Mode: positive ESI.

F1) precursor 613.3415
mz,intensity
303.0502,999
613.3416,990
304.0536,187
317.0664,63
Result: Tentative composition C26H54NaO14+. Another ion of the same compound would help confirm this. Retention 3.9 min.

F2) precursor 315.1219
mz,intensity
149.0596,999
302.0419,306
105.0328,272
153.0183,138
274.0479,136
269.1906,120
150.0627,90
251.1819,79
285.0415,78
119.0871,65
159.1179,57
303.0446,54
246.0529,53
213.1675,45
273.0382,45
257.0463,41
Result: Tentatively Diethylene glycol dibenzoate, O=C(OCCOCCOC(=O)c1ccccc1)c1ccccc1 (C18H18O5, [M+H]+). Retention 4.0 min.
Possible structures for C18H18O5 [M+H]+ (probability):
Diethylene glycol dibenzoate, O=C(OCCOCCOC(=O)c1ccccc1)c1ccccc1 0.51
other 0.49
Peak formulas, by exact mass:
257.0463 = C14H9O5+
159.1179 = C12H15+
153.0183 = C7H5O4+
149.0596 = C9H9O2+
105.0328 = C7H5O+

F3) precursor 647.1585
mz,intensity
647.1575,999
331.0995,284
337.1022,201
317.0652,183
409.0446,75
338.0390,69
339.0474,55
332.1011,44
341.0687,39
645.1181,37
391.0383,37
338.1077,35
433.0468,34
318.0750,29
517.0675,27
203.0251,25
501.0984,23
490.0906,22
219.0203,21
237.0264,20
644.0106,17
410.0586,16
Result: C28H32NaO16+; most likely C28H32O16 as [M+Na]+. No structure assigned. Class: Flavonoids. Retention 4.0 min.
Possible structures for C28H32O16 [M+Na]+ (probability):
Isorhamnetin 3-O-neohesperidoside, COc1cc(-c2oc3cc(O)cc(O)c3c(=O)c2OC2OC(CO)C(O)C(O)C2OC2OC(C)C(O)C(O)C2O)ccc1O 0.06
7-O-Methylrutin, COc1cc(O)c2c(=O)c(OC3OC(COC4OC(C)C(O)C(O)C4O)C(O)C(O)C3O)c(-c3ccc(O)c(O)c3)oc2c1 0.04
other 0.90
Peak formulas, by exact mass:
647.1575 = precursor
501.0984 = C22H22NaO12+
391.0383 = C10H15O16+
341.0687 = C9H18NaO12+
338.0390 = C16H11NaO7+•
331.0995 = C12H20NaO9+
318.0750 = C16H14O7+•

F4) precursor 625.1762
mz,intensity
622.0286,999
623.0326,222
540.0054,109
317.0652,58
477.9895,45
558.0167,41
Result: The ion is C28H33O16+. Some main peaks are unassigned, so the spectrum may be mixed. Retention 4.1 min.

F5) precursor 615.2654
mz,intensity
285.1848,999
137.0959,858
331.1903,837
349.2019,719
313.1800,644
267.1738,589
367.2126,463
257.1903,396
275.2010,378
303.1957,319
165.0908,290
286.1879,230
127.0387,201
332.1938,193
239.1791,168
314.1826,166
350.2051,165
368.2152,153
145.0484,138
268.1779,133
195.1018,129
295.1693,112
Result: C29H43O14+; most likely C29H42O14 as [M+H]+. No structure assigned. Retention 4.2 min.
Peak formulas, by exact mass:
367.2126 = C20H31O6+
349.2019 = C20H29O5+
331.1903 = C20H27O4+
313.1800 = C20H25O3+
303.1957 = C19H27O3+
295.1693 = C20H23O2+
285.1848 = C19H25O2+
275.2010 = C18H27O2+
267.1738 = C19H23O+
257.1903 = C18H25O+
239.1791 = C18H23+
195.1018 = C11H15O3+
165.0908 = C10H13O2+
145.0484 = C6H9O4+
137.0959 = C9H13O+
127.0387 = C6H7O3+

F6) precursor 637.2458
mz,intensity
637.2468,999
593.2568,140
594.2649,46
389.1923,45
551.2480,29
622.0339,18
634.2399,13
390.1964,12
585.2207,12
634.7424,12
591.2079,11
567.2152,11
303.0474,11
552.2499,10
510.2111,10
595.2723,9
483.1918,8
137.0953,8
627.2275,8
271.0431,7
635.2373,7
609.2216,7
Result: C29H42NaO14+; most likely C29H42O14 as [M+Na]+. No structure assigned. Retention 4.2 min.
Peak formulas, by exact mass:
637.2468 = precursor
593.2568 = C28H42NaO12+
591.2079 = C27H36NaO13+
585.2207 = C27H37O14+
389.1923 = C20H30NaO6+
303.0474 = C13H12NaO7+
137.0953 = C9H13O+

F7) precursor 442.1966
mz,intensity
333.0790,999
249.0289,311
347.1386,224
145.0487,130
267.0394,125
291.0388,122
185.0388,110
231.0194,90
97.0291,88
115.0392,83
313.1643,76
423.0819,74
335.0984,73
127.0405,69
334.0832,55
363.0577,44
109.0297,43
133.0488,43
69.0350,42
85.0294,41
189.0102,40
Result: Tentative composition C23H28N3O6+. A better scan would help confirm this. Some main peaks are unassigned, so the spectrum may be mixed. Retention 4.3 min.

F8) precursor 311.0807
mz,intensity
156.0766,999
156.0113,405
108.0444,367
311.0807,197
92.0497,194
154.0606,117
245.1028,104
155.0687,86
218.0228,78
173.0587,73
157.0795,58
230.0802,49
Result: Likely Sulfadimethoxine, COc1cc(NS(=O)(=O)c2ccc(N)cc2)nc(OC)n1 (C12H14N4O4S, [M+H]+). Class: Benzene and substituted derivatives. Retention 4.4 min.
Possible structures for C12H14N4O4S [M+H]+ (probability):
Sulfadimethoxine, COc1cc(NS(=O)(=O)c2ccc(N)cc2)nc(OC)n1 0.79
sulphamoprine, COc1cc(OC)nc(NS(=O)(=O)c2ccc(N)cc2)n1 0.09
Sulfadoxine, COc1ncnc(NS(=O)(=O)c2ccc(N)cc2)c1OC 0.05
other 0.07
Peak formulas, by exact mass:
311.0807 = precursor
245.1028 = C12H13N4O2+
218.0228 = C6H8N3O4S+
156.0766 = C6H10N3O2+
156.0113 = C6H6NO2S+
154.0606 = C6H8N3O2+
108.0444 = C6H6NO+
92.0497 = C6H6N+

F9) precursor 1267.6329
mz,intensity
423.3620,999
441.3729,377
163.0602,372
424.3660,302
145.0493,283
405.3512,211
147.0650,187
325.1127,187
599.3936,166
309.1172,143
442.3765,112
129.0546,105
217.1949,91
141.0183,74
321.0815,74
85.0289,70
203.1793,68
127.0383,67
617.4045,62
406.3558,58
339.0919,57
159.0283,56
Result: Tentatively CC1OC(OC2C(OC3C(OC4CCC5(C)C(CCC6(C)C5CC=C5C7CC(C)(C)CC(OC8OC(CO)C(O)C(O)C8OC8OC(CO)C(O)C(O)C8O)C7(C)CCC56C)C4(C)CO)OC(C(=O)O)C(O)C3O)OC(CO)C(O)C2O)C(O)C(O)C1O or a related isomer (C60H98O28, [M+H]+). Class: Prenol lipids. Retention 4.4 min.
Peak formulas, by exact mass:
441.3729 = C30H49O2+
423.3620 = C30H47O+
405.3512 = C30H45+
339.0919 = C12H19O11+
325.1127 = C12H21O10+
321.0815 = C12H17O10+
309.1172 = C12H21O9+
217.1949 = C16H25+
203.1793 = C15H23+
163.0602 = C6H11O5+
159.0283 = C6H7O5+
147.0650 = C6H11O4+
145.0493 = C6H9O4+
141.0183 = C6H5O4+
129.0546 = C6H9O3+
127.0383 = C6H7O3+
85.0289 = C4H5O2+

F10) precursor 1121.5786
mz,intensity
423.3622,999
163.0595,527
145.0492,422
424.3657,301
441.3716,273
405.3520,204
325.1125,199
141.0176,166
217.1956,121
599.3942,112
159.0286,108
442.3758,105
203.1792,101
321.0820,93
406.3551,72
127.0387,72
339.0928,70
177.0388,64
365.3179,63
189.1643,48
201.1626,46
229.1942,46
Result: Tentatively Camellioside D, CC1(C)CCC2(CO)C(O)CC3(C)C(=CCC4C5(C)CCC(OC6OC(C(=O)O)C(O)C(OC7OC(CO)C(O)C(O)C7OC7OC(CO)C(O)C(O)C7O)C6OC6OC(CO)C(O)C(O)C6O)C(C)(C)C5CCC43C)C2C1 or a related isomer (C54H88O24, [M+H]+). Class: Prenol lipids. Retention 4.5 min.
Possible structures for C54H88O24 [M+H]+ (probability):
Camellioside D, CC1(C)CCC2(CO)C(O)CC3(C)C(=CCC4C5(C)CCC(OC6OC(C(=O)O)C(O)C(OC7OC(CO)C(O)C(O)C7OC7OC(CO)C(O)C(O)C7O)C6OC6OC(CO)C(O)C(O)C6O)C(C)(C)C5CCC43C)C2C1 0.07
CC1(C)CC(OC2OC(CO)C(O)C(O)C2O)C2(C)CCC3(C)C(=CCC4C5(C)CCC(OC6OC(C(=O)O)C(O)C(O)C6OC6OC(CO)C(O)C(O)C6OC6OC(CO)C(O)C(O)C6O)C(C)(CO)C5CCC43C)C2C1 (in silico) 0.03
other 0.90
Peak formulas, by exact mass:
441.3716 = C30H49O2+
423.3622 = C30H47O+
405.3520 = C30H45+
365.3179 = C27H41+
339.0928 = C12H19O11+
325.1125 = C12H21O10+
321.0820 = C12H17O10+
229.1942 = C17H25+
217.1956 = C16H25+
203.1792 = C15H23+
201.1626 = C15H21+
189.1643 = C14H21+
177.0388 = C6H9O6+
163.0595 = C6H11O5+
159.0286 = C6H7O5+
145.0492 = C6H9O4+
141.0176 = C6H5O4+
127.0387 = C6H7O3+

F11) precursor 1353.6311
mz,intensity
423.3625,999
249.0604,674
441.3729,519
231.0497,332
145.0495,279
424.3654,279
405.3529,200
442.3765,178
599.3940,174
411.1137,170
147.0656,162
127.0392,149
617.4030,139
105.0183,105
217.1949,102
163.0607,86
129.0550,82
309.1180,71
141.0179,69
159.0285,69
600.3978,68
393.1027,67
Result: Tentative composition C63H101O31+. Class: Prenol lipids. Retention 4.5 min.
Peak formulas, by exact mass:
441.3729 = C30H49O2+
423.3625 = C30H47O+
405.3529 = C30H45+
393.1027 = C15H21O12+
309.1180 = C12H21O9+
249.0604 = C9H13O8+
231.0497 = C9H11O7+
217.1949 = C16H25+
163.0607 = C6H11O5+
159.0285 = C6H7O5+
147.0656 = C6H11O4+
145.0495 = C6H9O4+
141.0179 = C6H5O4+
129.0550 = C6H9O3+
127.0392 = C6H7O3+
105.0183 = C3H5O4+

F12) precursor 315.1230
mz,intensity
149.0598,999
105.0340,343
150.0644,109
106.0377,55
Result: Tentatively Diethylene glycol dibenzoate, O=C(OCCOCCOC(=O)c1ccccc1)c1ccccc1 (C18H18O5, [M+H]+). Retention 4.6 min.
Possible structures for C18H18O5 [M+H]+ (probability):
Diethylene glycol dibenzoate, O=C(OCCOCCOC(=O)c1ccccc1)c1ccccc1 0.69
other 0.31
Peak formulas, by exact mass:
149.0598 = C9H9O2+
105.0340 = C7H5O+

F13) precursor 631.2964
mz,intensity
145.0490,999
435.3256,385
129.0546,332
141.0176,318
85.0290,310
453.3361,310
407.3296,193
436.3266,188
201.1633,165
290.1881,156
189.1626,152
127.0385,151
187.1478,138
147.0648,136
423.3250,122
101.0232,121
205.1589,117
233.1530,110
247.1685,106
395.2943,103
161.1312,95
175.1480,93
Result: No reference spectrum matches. No confident formula. By mass alone: 101.0232 C4H5O3+, 85.0290 C4H5O2+. Retention 4.7 min.

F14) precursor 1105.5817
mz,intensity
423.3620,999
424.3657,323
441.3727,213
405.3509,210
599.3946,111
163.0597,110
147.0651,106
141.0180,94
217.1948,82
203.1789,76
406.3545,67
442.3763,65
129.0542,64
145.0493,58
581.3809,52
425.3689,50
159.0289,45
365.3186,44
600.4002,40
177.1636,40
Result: Tentatively CC1OC(OC2C(OC3C(OC4C(OC5CCC6(C)C(CCC7(C)C6CC=C6C8CC(C)(C)CC(O)C8(C)CCC67C)C5(C)CO)OC(C(=O)O)C(O)C4O)OC(CO)C(O)C3O)OC(CO)C(O)C2O)C(O)C(O)C1O or a related isomer (C54H88O23, [M+H]+). Class: Prenol lipids. Retention 4.8 min.
Possible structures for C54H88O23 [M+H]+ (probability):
Primulic acid, CC1OC(OC2C(OC3CCC4(C)C(CCC5(C)C4CC=C4C6CC(C)(C)CCC6(CO)C(O)CC45C)C3(C)C)OC(C(=O)O)C(OC3OC(COC4OC(CO)C(O)C(O)C4O)C(O)C(O)C3O)C2O)C(O)C(O)C1O 0.09
CC1OC(OC2C(OC3OC(CO)C(O)C(O)C3OC3OC(CO)C(O)C(O)C3O)OC(C(=O)OC3CCC4(C)C(CCC5(C)C4CC=C4C6CC(C)(C)CCC6(CO)C(O)CC45C)C3(C)C)C(O)C2O)C(O)C(O)C1O 0.07
CC1OC(OC2C(OC3C(OC4C(OC5CCC6(C)C(CCC7(C)C6CC=C6C8CC(C)(C)CC(O)C8(C)CCC67C)C5(C)CO)OC(C(=O)O)C(O)C4O)OC(CO)C(O)C3O)OC(CO)C(O)C2O)C(O)C(O)C1O 0.05
Comploside II, CC1OC(OC2C(OC3C(OC4CCC5(C)C(CCC6(C)C5CC=C5C7CC(C)(C)CC(OC8OC(CO)C(O)C(O)C8O)C7(C)CCC56C)C4(C)CO)OC(C(=O)O)C(O)C3O)OC(CO)C(O)C2O)C(O)C(O)C1O 0.05
other 0.74
Peak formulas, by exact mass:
441.3727 = C30H49O2+
423.3620 = C30H47O+
405.3509 = C30H45+
365.3186 = C27H41+
217.1948 = C16H25+
203.1789 = C15H23+
177.1636 = C13H21+
163.0597 = C6H11O5+
159.0289 = C6H7O5+
147.0651 = C6H11O4+
145.0493 = C6H9O4+
141.0180 = C6H5O4+
129.0542 = C6H9O3+

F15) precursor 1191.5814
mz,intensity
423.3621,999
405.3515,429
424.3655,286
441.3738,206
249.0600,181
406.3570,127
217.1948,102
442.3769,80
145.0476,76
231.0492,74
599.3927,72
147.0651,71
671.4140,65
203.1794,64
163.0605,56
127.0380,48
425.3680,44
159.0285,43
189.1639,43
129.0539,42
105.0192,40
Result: The ion is C57H91O26+. Class: Prenol lipids. A better scan would help confirm this. Retention 4.9 min.
Peak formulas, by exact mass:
441.3738 = C30H49O2+
423.3621 = C30H47O+
405.3515 = C30H45+
249.0600 = C9H13O8+
231.0492 = C9H11O7+
217.1948 = C16H25+
203.1794 = C15H23+
189.1639 = C14H21+
163.0605 = C6H11O5+
159.0285 = C6H7O5+
147.0651 = C6H11O4+
129.0539 = C6H9O3+
127.0380 = C6H7O3+
105.0192 = C3H5O4+

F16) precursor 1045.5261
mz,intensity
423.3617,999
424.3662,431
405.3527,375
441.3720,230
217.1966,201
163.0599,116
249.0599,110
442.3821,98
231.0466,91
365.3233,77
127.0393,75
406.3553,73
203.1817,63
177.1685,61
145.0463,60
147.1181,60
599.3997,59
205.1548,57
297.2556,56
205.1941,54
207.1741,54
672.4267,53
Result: C51H81O22+; most likely C51H80O22 as [M+H]+. No structure assigned. A better scan would help confirm this. Retention 4.9 min.
Peak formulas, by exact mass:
599.3997 = C29H59O12+
441.3720 = C30H49O2+
423.3617 = C30H47O+
405.3527 = C30H45+
297.2556 = C22H33+
249.0599 = C9H13O8+
217.1966 = C16H25+
207.1741 = C14H23O+
205.1941 = C15H25+
163.0599 = C6H11O5+
127.0393 = C6H7O3+

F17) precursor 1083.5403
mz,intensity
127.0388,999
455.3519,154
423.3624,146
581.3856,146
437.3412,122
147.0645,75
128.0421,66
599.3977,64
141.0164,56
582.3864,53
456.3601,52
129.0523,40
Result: C54H83O22+; most likely C54H82O22 as [M+H]+. No structure assigned. Class: Prenol lipids. A better scan would help confirm this. Retention 5.6 min.
Possible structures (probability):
CC1=C(O)C(=O)CC(OC2CC(C)(C)CC3C4=CCC5C6(C)CCC(OC7OC(C(=O)O)C(O)C(O)C7OC7OC(CO)C(O)C(O)C7OC7OC(C)C(O)C(O)C7O)C(C)(CO)C6CCC5(C)C4(C)CCC23C=O)O1 as [M+H]+ 0.13
CC1OC(OC2C(OC3C(OC4CCC5(C)C(CCC6(C)C5CC=C5C7CC(C)(COC8OC(CO)C(O)C(O)C8O)CC(=O)C7(C)CCC56C)C4(C)CO)OC(C(=O)O)C(O)C3O)OC(CO)C(O)C2O)C(O)C(O)C1O as [M+H-2H2O]+ 0.03
other 0.84
Peak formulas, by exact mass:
455.3519 = C30H47O3+
437.3412 = C30H45O2+
423.3624 = C30H47O+
147.0645 = C6H11O4+
127.0388 = C6H7O3+

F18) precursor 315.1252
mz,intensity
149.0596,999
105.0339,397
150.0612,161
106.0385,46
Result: Tentatively Diethylene glycol dibenzoate, O=C(OCCOCCOC(=O)c1ccccc1)c1ccccc1 (C18H18O5, [M+H]+). Retention 5.7 min.
Possible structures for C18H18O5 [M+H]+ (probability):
Diethylene glycol dibenzoate, O=C(OCCOCCOC(=O)c1ccccc1)c1ccccc1 0.69
other 0.31
Peak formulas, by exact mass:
149.0596 = C9H9O2+
105.0339 = C7H5O+

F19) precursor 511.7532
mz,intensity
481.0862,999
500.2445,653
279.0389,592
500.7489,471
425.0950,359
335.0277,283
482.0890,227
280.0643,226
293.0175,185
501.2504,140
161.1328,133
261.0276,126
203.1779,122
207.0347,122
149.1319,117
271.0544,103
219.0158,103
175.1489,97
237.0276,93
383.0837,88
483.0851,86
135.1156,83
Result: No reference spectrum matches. No confident formula. By mass alone: 161.1328 C12H17+, 149.1319 C11H17+. Retention 5.8 min.

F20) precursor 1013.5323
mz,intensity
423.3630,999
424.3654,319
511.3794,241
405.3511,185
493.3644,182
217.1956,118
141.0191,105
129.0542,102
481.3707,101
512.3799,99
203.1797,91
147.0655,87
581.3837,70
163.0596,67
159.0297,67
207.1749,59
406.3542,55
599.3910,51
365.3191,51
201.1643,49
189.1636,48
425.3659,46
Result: C51H81O20+; most likely C51H80O20 as [M+H]+. No structure assigned. Class: Prenol lipids. Retention 5.8 min.
Possible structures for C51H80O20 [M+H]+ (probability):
CC1OC(OC2C(OC3C(OC4CCC5(C)C(CCC6(C)C5CC=C5C7CC(C)(C)CC(OC=CC(=O)O)C7(C)CCC56C)C4(C)CO)OC(C(=O)O)C(O)C3O)OC(CO)C(O)C2O)C(O)C(O)C1O 0.45
other 0.55
Peak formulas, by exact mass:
599.3910 = C36H55O7+
581.3837 = C36H53O6+
511.3794 = C33H51O4+
493.3644 = C33H49O3+
423.3630 = C30H47O+
405.3511 = C30H45+
365.3191 = C27H41+
217.1956 = C16H25+
207.1749 = C14H23O+
203.1797 = C15H23+
201.1643 = C15H21+
189.1636 = C14H21+
163.0596 = C6H11O5+
159.0297 = C6H7O5+
147.0655 = C6H11O4+
141.0191 = C6H5O4+
129.0542 = C6H9O3+

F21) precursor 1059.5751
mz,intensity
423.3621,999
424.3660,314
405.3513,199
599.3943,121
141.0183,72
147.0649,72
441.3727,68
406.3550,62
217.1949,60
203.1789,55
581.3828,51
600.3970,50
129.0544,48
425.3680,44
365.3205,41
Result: C53H87O21+; most likely C53H86O21 as [M+H]+. No structure assigned. Retention 5.9 min.
Peak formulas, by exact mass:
599.3943 = C36H55O7+
441.3727 = C30H49O2+
423.3621 = C30H47O+
405.3513 = C30H45+
365.3205 = C27H41+
217.1949 = C16H25+
203.1789 = C15H23+
147.0649 = C6H11O4+
141.0183 = C6H5O4+
129.0544 = C6H9O3+

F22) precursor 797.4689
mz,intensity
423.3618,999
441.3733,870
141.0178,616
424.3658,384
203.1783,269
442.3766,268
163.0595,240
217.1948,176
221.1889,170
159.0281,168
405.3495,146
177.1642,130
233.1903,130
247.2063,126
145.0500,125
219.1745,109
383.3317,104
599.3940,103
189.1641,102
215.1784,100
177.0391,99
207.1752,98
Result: Tentatively Soyasaponin III, CC1(C)CC(O)C2(C)CCC3(C)C(=CCC4C5(C)CCC(OC6OC(C(=O)O)C(O)C(O)C6OC6OC(CO)C(O)C(O)C6O)C(C)(CO)C5CCC43C)C2C1 or a related isomer (C42H68O14, [M+H]+). Class: Prenol lipids. Retention 5.9 min.
Possible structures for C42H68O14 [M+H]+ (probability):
Soyasaponin III, CC1(C)CC(O)C2(C)CCC3(C)C(=CCC4C5(C)CCC(OC6OC(C(=O)O)C(O)C(O)C6OC6OC(CO)C(O)C(O)C6O)C(C)(CO)C5CCC43C)C2C1 0.69
CC1(C)CC2C3=CCC4C5(C)CCC(OC6OC(C(=O)O)C(O)C(O)C6OC6OC(CO)C(O)C(O)C6O)C(C)(CO)C5CCC4(C)C3(C)CCC2(C)CC1O 0.07
other 0.24
Peak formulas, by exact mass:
599.3940 = C36H55O7+
441.3733 = C30H49O2+
423.3618 = C30H47O+
405.3495 = C30H45+
383.3317 = C27H43O+
247.2063 = C17H27O+
233.1903 = C16H25O+
221.1889 = C15H25O+
219.1745 = C15H23O+
217.1948 = C16H25+
215.1784 = C16H23+
207.1752 = C14H23O+
203.1783 = C15H23+
189.1641 = C14H21+
177.1642 = C13H21+
177.0391 = C6H9O6+
163.0595 = C6H11O5+
159.0281 = C6H7O5+
145.0500 = C6H9O4+
141.0178 = C6H5O4+

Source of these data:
Source given for the study: food metagenome
Mass spectrometer: maXis
Material: Beans_dry_cooked_NS_as_to_type_and_as_to_fat_added_in_cooking
Food category: food_source_plant
Extract: ethanol-water (19:1)
Method: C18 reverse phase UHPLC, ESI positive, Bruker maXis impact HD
Setting: solid material, frozen
Data set: GFOP - Food - Beverage - Data set 1
